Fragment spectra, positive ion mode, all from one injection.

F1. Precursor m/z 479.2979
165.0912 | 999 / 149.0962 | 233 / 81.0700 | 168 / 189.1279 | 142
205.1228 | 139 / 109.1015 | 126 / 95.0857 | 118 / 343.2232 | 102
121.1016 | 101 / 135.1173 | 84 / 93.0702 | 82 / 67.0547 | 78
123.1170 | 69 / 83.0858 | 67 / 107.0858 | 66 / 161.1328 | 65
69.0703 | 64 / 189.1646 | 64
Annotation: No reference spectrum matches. Candidate ion formulas, none certain: C22H43N2O9+ (score 0.14, explains 100%). Low-mass fragments fit 161.1328 C12H17+, 149.0962 C10H13O+, 135.1173 C10H15+, 123.1170 C9H15+, 121.1016 C9H13+, 109.1015 C8H13+, 107.0858 C8H11+, 95.0857 C7H11+, 93.0702 C7H9+, 83.0858 C6H11+, 81.0700 C6H9+, 69.0703 C5H9+, 67.0547 C5H7+. RT = 336 s

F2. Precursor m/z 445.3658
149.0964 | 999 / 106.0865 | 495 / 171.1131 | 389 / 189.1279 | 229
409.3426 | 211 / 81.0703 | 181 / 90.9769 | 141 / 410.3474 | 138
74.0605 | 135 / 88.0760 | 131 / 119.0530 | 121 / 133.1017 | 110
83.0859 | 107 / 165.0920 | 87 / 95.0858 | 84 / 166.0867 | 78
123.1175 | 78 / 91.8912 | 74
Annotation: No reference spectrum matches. No confident formula. Low-mass fragments fit 171.1131 C8H15N2O2+, 166.0867 C9H12NO2+, 165.0920 C10H13O2+, 149.0964 C10H13O+, 133.1017 C10H13+, 123.1175 C9H15+, 106.0865 C4H12NO2+, 95.0858 C7H11+, 88.0760 C4H10NO+, 83.0859 C6H11+, 81.0703 C6H9+, 74.0605 C3H8NO+. RT = 341 s

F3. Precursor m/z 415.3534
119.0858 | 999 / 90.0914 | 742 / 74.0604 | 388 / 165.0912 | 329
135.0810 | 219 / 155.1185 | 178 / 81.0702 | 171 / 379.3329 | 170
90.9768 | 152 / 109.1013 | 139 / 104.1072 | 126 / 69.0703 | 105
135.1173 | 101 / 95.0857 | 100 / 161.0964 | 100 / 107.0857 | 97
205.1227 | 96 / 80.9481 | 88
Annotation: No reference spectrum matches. Candidate ion formulas, none certain: C23H47N2O4+ (score 0.73, explains 92%). Top candidate: [M+H]+ of C23H46N2O4. Under C23H47N2O4+: assigned ions: 379.3329 C23H43N2O2+, 205.1227 C13H17O2+, 165.0912 C10H13O2+, 161.0964 C11H13O+, 155.1185 C8H15N2O+, 135.1173 C10H15+, 135.0810 C9H11O+, 119.0858 C9H11+, 109.1013 C8H13+, 107.0857 C8H11+, 104.1072 C5H14NO+, 95.0857 C7H11+, 90.0914 C4H12NO+, 81.0702 C6H9+, 74.0604 C3H8NO+, 69.0703 C5H9+. Precursor loses 2 H2O to 379.3329. RT = 343 s

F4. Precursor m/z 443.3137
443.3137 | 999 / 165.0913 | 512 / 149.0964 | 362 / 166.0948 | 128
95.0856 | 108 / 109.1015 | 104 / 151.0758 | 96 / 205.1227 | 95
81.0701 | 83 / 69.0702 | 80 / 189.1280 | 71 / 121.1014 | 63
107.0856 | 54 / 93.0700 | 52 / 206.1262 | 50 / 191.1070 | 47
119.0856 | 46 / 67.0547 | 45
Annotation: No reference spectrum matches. Candidate ion formulas, none certain: C23H43N2O6+ (score 0.57, explains 100%); C26H44NaO4+ (score 0.31, explains 90%). Top candidate: [M+H]+ of C23H42N2O6. Under C23H43N2O6+: fragments: 205.1227 C13H17O2+, 191.1070 C12H15O2+, 189.1280 C13H17O+, 165.0913 C10H13O2+, 151.0758 C9H11O2+, 149.0964 C10H13O+, 121.1014 C9H13+, 119.0856 C9H11+, 109.1015 C8H13+, 107.0856 C8H11+, 95.0856 C7H11+, 93.0700 C7H9+, 81.0701 C6H9+, 69.0702 C5H9+, 67.0547 C5H7+. RT = 345 s

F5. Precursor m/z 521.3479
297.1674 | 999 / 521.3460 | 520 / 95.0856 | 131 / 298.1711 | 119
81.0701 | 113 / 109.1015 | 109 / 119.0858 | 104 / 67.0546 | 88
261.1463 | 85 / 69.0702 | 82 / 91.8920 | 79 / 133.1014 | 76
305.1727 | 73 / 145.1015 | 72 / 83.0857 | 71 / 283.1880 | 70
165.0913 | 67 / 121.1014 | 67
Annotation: Ion formula probably C30H49O7+. RT = 346 s

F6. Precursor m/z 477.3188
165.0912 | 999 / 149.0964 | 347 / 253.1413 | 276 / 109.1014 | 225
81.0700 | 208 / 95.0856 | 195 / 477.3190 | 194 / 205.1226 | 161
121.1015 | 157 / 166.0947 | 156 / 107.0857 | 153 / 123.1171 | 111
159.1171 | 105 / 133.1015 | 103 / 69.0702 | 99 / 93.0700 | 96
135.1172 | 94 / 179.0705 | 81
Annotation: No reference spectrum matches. No confident formula. Low-mass fragments fit 159.1171 C12H15+, 149.0964 C10H13O+, 135.1172 C10H15+, 133.1015 C10H13+, 123.1171 C9H15+, 121.1015 C9H13+, 109.1014 C8H13+, 107.0857 C8H11+, 95.0856 C7H11+, 93.0700 C7H9+, 81.0700 C6H9+, 69.0702 C5H9+. RT = 346 s

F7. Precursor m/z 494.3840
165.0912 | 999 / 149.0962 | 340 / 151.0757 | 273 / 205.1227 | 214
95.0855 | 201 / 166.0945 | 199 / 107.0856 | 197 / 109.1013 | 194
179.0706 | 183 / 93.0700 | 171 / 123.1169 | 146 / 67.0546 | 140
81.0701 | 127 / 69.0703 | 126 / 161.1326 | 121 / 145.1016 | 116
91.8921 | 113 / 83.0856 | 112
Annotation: Ion formula probably C29H52NO5+. Estimated probability 0.55. RT = 347 s.
Annotated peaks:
- 67.0546 C5H7+
- 69.0703 C5H9+
- 81.0701 C6H9+
- 83.0856 C6H11+
- 93.0700 C7H9+
- 95.0855 C7H11+
- 107.0856 C8H11+
- 109.1013 C8H13+
- 123.1169 C9H15+
- 145.1016 C11H13+
- 149.0962 C10H13O+
- 151.0757 C9H11O2+
- 161.1326 C12H17+
- 165.0912 C10H13O2+
- 179.0706 C10H11O3+
- 205.1227 C13H17O2+

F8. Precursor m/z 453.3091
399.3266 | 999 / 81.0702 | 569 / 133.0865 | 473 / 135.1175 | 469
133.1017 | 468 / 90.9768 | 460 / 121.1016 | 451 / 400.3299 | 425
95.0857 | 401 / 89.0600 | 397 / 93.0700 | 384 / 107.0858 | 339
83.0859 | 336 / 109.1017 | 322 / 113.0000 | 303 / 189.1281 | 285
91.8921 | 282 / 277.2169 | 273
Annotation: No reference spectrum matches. No confident formula. Low-mass fragments fit 135.1175 C10H15+, 133.1017 C10H13+, 133.0865 C6H13O3+, 121.1016 C9H13+, 109.1017 C8H13+, 107.0858 C8H11+, 95.0857 C7H11+, 93.0700 C7H9+, 89.0600 C4H9O2+, 83.0859 C6H11+, 81.0702 C6H9+. Possible markers: 133.0865 (polyethylene glycol unit), 89.0600 (polyethylene glycol unit). RT = 348 s

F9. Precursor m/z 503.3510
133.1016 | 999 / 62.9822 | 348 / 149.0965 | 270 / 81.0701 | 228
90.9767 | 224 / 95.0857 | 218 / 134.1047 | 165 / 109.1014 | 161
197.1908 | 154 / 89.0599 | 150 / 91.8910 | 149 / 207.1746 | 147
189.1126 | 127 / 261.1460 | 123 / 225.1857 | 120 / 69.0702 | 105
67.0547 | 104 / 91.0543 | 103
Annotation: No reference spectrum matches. No confident formula. Low-mass fragments fit 149.0965 C10H13O+, 133.1016 C10H13+, 109.1014 C8H13+, 95.0857 C7H11+, 91.0543 C7H7+, 89.0599 C4H9O2+, 81.0701 C6H9+, 69.0702 C5H9+, 67.0547 C5H7+. Possible markers: 89.0599 (polyethylene glycol unit). RT = 350 s

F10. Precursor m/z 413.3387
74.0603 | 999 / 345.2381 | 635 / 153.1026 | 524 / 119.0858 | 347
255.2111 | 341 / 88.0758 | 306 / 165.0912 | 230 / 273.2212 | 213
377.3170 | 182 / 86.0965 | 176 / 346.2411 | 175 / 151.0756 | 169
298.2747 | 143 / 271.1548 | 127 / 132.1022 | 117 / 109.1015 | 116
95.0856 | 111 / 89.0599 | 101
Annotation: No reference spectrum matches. No confident formula. Precursor loses 2 H2O to 377.3170. Low-mass fragments fit 153.1026 C8H13N2O+, 132.1022 C6H14NO2+, 119.0858 C9H11+, 109.1015 C8H13+, 95.0856 C7H11+, 89.0599 C4H9O2+, 88.0758 C4H10NO+, 86.0965 C5H12N+, 74.0603 C3H8NO+. Possible markers: 86.0965 (leucine or isoleucine immonium). RT = 351 s

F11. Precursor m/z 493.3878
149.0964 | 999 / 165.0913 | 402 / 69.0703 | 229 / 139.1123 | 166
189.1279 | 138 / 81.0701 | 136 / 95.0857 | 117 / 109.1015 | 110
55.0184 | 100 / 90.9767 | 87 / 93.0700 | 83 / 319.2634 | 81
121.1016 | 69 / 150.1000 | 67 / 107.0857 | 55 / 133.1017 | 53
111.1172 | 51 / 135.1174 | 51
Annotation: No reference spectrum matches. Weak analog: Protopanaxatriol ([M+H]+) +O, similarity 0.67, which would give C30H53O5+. Candidate ion formulas, none certain: C30H53O5+ (score 0.36, explains 92%). Low-mass fragments fit 149.0964 C10H13O+, 139.1123 C9H15O+, 135.1174 C10H15+, 133.1017 C10H13+, 121.1016 C9H13+, 111.1172 C8H15+, 109.1015 C8H13+, 107.0857 C8H11+, 95.0857 C7H11+, 93.0700 C7H9+, 81.0701 C6H9+, 69.0703 C5H9+, 55.0184 C3H3O+. RT = 359 s

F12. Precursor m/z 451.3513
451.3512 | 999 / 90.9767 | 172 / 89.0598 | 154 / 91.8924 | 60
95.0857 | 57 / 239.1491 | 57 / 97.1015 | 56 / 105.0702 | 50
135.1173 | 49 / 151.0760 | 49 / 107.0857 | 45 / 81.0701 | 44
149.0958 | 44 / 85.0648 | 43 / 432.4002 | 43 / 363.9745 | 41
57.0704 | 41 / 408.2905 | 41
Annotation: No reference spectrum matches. No confident formula. Low-mass fragments fit 151.0760 C9H11O2+, 135.1173 C10H15+, 107.0857 C8H11+, 105.0702 C8H9+, 97.1015 C7H13+, 95.0857 C7H11+, 89.0598 C4H9O2+, 85.0648 C5H9O+, 81.0701 C6H9+, 57.0704 C4H9+. Possible markers: 89.0598 (polyethylene glycol unit). RT = 359 s

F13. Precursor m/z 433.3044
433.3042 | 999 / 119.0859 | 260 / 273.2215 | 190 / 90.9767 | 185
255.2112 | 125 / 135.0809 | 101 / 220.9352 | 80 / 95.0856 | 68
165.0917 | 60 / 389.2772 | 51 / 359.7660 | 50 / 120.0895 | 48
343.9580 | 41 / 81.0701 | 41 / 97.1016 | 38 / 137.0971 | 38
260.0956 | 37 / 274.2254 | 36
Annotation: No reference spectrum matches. No confident formula. Low-mass fragments fit 165.0917 C10H13O2+, 135.0809 C9H11O+, 119.0859 C9H11+, 97.1016 C7H13+, 95.0856 C7H11+, 81.0701 C6H9+. RT = 361 s

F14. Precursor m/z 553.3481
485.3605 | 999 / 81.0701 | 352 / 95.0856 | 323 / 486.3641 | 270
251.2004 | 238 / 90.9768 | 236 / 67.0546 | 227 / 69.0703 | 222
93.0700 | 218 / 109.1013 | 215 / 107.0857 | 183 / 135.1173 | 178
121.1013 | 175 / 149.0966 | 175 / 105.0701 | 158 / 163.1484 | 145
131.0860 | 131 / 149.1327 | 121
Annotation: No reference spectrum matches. Candidate ion formulas, none certain: C29H49N2O8+ (score 0.30, explains 89%). Low-mass fragments fit 163.1484 C12H19+, 149.1327 C11H17+, 149.0966 C10H13O+, 135.1173 C10H15+, 131.0860 C10H11+, 121.1013 C9H13+, 109.1013 C8H13+, 107.0857 C8H11+, 105.0701 C8H9+, 95.0856 C7H11+, 93.0700 C7H9+, 81.0701 C6H9+, 69.0703 C5H9+, 67.0546 C5H7+. RT = 362 s

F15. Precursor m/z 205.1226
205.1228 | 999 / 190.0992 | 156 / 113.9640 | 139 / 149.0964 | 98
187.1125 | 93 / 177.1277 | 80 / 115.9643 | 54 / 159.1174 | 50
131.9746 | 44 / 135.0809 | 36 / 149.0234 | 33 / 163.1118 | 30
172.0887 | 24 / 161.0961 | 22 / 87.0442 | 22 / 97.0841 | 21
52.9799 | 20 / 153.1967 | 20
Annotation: Likely formula C13H16O2 ([M+H]+, ion C13H17O2+). Estimated probability 0.88. RT = 362 s.
Annotated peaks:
- 87.0442 C4H7O2+
- 135.0809 C9H11O+ (C4H6O lost)
- 149.0964 C10H13O+ (C3H4O lost)
- 159.1174 C12H15+ (CH2O2 lost)
- 161.0961 C11H13O+ (C2H4O lost)
- 163.1118 C11H15O+ (C2H2O lost)
- 172.0887 C12H12O+•
- 177.1277 C12H17O+ (CO lost)
- 187.1125 C13H15O+ (H2O lost)
- 190.0992 C12H14O2+•
- 205.1228 C13H17O2+ (precursor)
Possible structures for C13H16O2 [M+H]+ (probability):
- 2,5,7,8-tetramethyl-2H-chromen-6-ol, Cc1c(C)c2c(c(C)c1O)C=CC(C)O2, p=0.24
- 5-methoxy-2,6,7-trimethyl-2,3-dihydroinden-1-one, COc1cc2c(c(C)c1C)C(=O)C(C)C2, p=0.06
- not listed, p=0.70

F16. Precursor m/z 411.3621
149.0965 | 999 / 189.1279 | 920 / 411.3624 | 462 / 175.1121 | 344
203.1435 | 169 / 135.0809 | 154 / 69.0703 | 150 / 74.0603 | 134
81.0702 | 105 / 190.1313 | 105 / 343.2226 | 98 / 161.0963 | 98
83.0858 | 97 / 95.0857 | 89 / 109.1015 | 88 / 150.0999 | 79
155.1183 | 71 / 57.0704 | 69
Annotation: Tentatively CC(C)=CCCC(C)CCCC(C)=CCCC1(C)CCc2cc(C)c(C)c(C)c2O1 or a related isomer (C29H46O, [M+H]+). Class: Prenol lipids. Estimated probability 0.51. RT = 364 s.
Annotated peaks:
- 57.0704 C4H9+
- 69.0703 C5H9+
- 81.0702 C6H9+
- 83.0858 C6H11+
- 95.0857 C7H11+
- 109.1015 C8H13+
- 135.0809 C9H11O+
- 149.0965 C10H13O+
- 161.0963 C11H13O+
- 175.1121 C12H15O+
- 189.1279 C13H17O+
- 203.1435 C14H19O+
- 411.3624 C29H47O+ (precursor)
Possible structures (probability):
- CC(C)=CCCC(C)CCCC(C)=CCCC1(C)CCc2cc(C)c(C)c(C)c2O1 as [M+H]+, p=0.09
- CC(C)=CCCC(C)CCCC(C)CCCC1(C)CCc2c(C)c(O)c(C)c(C)c2O1 as [M+H-H2O]+, p=0.06
- CC(C)=CCCC(C)CCCC(C)=CCCC1(C)CCc2c(C)cc(C)c(C)c2O1 as [M+H]+ (in silico), p=0.03
- not listed, p=0.82

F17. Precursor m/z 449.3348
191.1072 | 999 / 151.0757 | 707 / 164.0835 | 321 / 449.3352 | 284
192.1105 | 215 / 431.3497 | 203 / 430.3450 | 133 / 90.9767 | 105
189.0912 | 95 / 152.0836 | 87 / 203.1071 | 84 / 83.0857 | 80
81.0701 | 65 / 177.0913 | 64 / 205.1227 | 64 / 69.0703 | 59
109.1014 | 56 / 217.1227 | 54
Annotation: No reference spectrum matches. No confident formula. Low-mass fragments fit 109.1014 C8H13+, 83.0857 C6H11+, 81.0701 C6H9+, 69.0703 C5H9+. RT = 370 s

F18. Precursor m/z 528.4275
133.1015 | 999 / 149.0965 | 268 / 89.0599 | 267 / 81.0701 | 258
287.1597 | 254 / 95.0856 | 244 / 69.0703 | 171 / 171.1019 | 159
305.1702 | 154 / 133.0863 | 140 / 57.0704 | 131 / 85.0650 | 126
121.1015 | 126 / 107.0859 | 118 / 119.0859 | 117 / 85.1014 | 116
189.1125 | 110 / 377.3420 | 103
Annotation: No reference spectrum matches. Candidate ion formulas, none certain: C30H58NO6+ (score 0.59, explains 89%). Under C30H58NO6+: fragments: 377.3420 C25H45O2+, 189.1125 C9H17O4+, 171.1019 C9H15O3+, 149.0965 C10H13O+, 133.1015 C10H13+, 121.1015 C9H13+, 119.0859 C9H11+, 107.0859 C8H11+, 95.0856 C7H11+, 85.1014 C6H13+, 85.0650 C5H9O+, 81.0701 C6H9+, 69.0703 C5H9+, 57.0704 C4H9+. RT = 379 s

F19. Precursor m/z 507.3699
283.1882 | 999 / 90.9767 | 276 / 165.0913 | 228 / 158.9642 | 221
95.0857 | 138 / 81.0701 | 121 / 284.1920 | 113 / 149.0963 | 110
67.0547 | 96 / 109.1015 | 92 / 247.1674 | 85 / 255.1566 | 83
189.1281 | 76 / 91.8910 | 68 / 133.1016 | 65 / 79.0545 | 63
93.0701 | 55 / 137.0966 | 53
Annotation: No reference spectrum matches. No confident formula. Low-mass fragments fit 149.0963 C10H13O+, 137.0966 C9H13O+, 133.1016 C10H13+, 109.1015 C8H13+, 95.0857 C7H11+, 93.0701 C7H9+, 81.0701 C6H9+, 79.0545 C6H7+, 67.0547 C5H7+. RT = 385 s

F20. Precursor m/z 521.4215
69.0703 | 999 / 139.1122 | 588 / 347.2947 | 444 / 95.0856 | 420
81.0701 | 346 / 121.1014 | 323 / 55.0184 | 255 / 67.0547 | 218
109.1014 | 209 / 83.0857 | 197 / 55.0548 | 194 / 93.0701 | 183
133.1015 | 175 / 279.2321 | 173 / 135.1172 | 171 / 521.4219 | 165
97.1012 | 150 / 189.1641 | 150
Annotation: Likely formula C32H56O5 ([M+H]+, ion C32H57O5+). Estimated probability 0.71. RT = 390 s.
Annotated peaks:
- 55.0184 C3H3O+
- 55.0548 C4H7+
- 67.0547 C5H7+
- 69.0703 C5H9+
- 81.0701 C6H9+
- 83.0857 C6H11+
- 93.0701 C7H9+
- 95.0856 C7H11+
- 97.1012 C7H13+
- 109.1014 C8H13+
- 121.1014 C9H13+
- 133.1015 C10H13+
- 135.1172 C10H15+
- 139.1122 C9H15O+
- 189.1641 C14H21+
- 279.2321 C18H31O2+
- 347.2947 C23H39O2+
- 521.4219 C32H57O5+ (precursor)

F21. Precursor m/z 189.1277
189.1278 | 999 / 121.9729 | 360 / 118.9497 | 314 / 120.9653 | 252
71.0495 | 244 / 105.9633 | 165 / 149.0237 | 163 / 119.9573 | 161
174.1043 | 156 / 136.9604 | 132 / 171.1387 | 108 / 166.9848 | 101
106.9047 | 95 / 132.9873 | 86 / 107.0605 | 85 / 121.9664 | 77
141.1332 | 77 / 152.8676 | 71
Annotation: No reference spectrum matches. No confident formula. Low-mass fragments fit 71.0495 C4H7O+. RT = 395 s

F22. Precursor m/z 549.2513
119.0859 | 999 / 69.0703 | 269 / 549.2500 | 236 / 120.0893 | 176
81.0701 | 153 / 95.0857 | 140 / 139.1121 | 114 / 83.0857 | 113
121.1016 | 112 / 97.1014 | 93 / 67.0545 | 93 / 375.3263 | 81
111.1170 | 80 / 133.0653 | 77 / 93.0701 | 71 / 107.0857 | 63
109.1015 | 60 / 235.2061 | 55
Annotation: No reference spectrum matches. Candidate ion formulas, none certain: C20H41N2O15+ (score 0.85, explains 96%). Under C20H41N2O15+: fragments: 235.2061 C16H27O+, 139.1121 C9H15O+, 133.0653 C9H9O+, 121.1016 C9H13+, 119.0859 C9H11+, 111.1170 C8H15+, 109.1015 C8H13+, 107.0857 C8H11+, 97.1014 C7H13+, 95.0857 C7H11+, 93.0701 C7H9+, 83.0857 C6H11+, 81.0701 C6H9+, 69.0703 C5H9+, 67.0545 C5H7+. RT = 401 s

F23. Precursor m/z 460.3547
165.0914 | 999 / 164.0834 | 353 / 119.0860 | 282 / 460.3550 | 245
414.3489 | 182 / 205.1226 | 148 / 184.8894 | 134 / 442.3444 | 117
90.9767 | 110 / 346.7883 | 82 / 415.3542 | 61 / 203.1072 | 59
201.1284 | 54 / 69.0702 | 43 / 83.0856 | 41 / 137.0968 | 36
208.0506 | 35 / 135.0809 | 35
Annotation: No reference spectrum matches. Candidate ion formulas, none certain: C27H46N3O3+ (score 0.52, explains 81%); C25H51NO4P+ (score 0.35, explains 78%). Top candidate: [M+H]+ of C27H45N3O3. Under C27H46N3O3+: peaks explained: 442.3444 C27H44N3O2+, 414.3489 C26H44N3O+, 205.1226 C13H17O2+, 203.1072 C13H15O2+, 201.1284 C14H17O+, 165.0914 C10H13O2+, 119.0860 C9H11+, 83.0856 C6H11+, 69.0702 C5H9+. Precursor loses H2O to 442.3444, CH2O2 to 414.3489. RT = 422 s

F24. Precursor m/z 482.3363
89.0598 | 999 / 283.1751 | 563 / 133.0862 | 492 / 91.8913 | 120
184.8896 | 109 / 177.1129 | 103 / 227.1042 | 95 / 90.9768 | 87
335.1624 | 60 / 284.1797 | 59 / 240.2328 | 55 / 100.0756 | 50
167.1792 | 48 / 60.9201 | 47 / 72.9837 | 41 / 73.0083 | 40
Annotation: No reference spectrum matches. No confident formula. Low-mass fragments fit 133.0862 C6H13O3+, 100.0756 C5H10NO+, 89.0598 C4H9O2+. Possible markers: 133.0862 (polyethylene glycol unit), 89.0598 (polyethylene glycol unit). RT = 423 s

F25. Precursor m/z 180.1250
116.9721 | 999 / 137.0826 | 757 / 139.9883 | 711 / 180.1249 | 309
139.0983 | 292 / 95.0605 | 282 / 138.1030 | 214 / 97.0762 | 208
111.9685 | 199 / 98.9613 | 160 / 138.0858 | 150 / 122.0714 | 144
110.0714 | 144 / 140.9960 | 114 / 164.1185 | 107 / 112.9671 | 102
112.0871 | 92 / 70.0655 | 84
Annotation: Ion formula probably C8H14N5+. Much of the strong signal is not assigned to this ion. RT = 434 s

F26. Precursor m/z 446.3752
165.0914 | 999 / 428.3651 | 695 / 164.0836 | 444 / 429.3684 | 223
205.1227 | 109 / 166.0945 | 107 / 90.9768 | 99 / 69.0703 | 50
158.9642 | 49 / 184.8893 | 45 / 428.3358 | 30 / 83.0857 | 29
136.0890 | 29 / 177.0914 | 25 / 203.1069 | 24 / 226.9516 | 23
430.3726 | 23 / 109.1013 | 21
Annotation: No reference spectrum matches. Candidate ion formulas, none certain: C27H48N3O2+ (score 0.84, explains 65%). Top candidate: [M+H]+ of C27H47N3O2. Under C27H48N3O2+: assigned ions: 428.3651 C27H46N3O+, 205.1227 C13H17O2+, 165.0914 C10H13O2+, 69.0703 C5H9+. Precursor loses H2O to 428.3651. RT = 437 s

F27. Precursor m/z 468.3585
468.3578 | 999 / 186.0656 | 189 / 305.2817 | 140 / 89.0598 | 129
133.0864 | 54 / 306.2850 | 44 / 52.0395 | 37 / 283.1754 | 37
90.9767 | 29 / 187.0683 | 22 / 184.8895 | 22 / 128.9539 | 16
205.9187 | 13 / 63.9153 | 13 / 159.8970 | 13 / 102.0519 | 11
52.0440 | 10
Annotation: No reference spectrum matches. No confident formula. Low-mass fragments fit 133.0864 C6H13O3+, 89.0598 C4H9O2+. Possible markers: 133.0864 (polyethylene glycol unit), 89.0598 (polyethylene glycol unit). RT = 437 s

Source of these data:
Species: Homo sapiens
Instrument: Q Exactive
Study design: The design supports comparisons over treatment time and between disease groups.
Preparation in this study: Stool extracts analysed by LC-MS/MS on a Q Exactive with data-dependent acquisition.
Clinical group: inflammatory bowel disease
Time: week 2
Material: feces
Title: Untargeted Metabolomics Samples UCSD
Tags: untargeted metabolomics, LCMS
Repository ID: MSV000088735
